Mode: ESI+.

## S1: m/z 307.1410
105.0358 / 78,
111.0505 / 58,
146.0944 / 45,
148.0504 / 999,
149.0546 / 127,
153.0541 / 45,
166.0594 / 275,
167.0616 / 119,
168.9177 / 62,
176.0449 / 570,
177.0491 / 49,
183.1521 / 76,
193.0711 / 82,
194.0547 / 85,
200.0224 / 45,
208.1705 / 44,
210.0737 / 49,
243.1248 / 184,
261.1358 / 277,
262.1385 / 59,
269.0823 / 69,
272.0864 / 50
Precursor loses CH2O2 to 261.1358, CH2O2 + H2O to 243.1248. Formula: undetermined. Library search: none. tR 3.5 min.

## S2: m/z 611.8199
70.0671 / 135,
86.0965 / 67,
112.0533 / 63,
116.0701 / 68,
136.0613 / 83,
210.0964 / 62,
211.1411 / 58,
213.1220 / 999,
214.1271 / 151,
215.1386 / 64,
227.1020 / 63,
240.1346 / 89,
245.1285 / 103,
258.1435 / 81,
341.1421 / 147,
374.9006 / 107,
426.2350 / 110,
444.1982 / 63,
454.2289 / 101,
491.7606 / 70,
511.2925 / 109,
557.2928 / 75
Small ions: 116.0701 C5H10NO2+, 86.0965 C5H12N+. Formula: undetermined. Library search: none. tR 2.7 min.

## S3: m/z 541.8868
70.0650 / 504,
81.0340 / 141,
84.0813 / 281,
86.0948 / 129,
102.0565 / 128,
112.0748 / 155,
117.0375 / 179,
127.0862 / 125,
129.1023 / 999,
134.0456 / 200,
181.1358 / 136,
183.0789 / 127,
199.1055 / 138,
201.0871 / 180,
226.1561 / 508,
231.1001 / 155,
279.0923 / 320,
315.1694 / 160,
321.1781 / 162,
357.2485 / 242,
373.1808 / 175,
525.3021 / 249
Small ions: 129.1023 C6H13N2O+, 86.0948 C5H12N+, 84.0813 C5H10N+, 81.0340 C5H5O+, 70.0650 C4H8N+. Commonly read as 84.0813 (lysine or pipecolate immonium), 70.0650 (proline immonium), though other structures fit. Formula: undetermined. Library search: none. tR 2.3 min.

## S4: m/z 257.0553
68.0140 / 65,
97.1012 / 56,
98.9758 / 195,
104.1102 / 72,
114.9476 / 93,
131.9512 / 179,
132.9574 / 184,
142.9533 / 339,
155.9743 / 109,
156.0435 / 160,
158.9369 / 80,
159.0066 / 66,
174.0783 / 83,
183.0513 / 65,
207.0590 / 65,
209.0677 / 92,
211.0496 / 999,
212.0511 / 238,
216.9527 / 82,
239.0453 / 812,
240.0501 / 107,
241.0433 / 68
Ion C13H9N2O4+, likely [M+H]+ of C13H8N2O4; structure open. (p = 0.80). tR 4.5 min.
Fragment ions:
- 68.0140 = C3H2NO+
- 156.0435 = C10H6NO+
- 211.0496 = C12H7N2O2+ (CH2O2 lost)
- 239.0453 = C13H7N2O3+ (H2O lost)

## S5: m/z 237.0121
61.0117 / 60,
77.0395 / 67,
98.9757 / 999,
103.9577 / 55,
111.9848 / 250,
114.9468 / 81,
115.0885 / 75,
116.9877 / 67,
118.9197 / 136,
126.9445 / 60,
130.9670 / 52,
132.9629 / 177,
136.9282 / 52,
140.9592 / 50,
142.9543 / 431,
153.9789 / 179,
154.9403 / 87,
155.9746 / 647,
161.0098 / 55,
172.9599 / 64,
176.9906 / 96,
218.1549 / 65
Likely inorganic or metal-containing ion. (p = 0.80). tR 14.1 min.

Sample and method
Organism: Pseudomonas aeruginosa
Mass spectrometer: impact
Sample metadata: time: 72 h; medium: Cordwell artificial sputum medium; porcine gastric mucin % w/v: 1; setting: static 24-well plate, 37 C; strain: PAO1
Title: Artificial Sputum Medium Formulation Impacts Psuedomonas aeruginosa Chemotype
Repository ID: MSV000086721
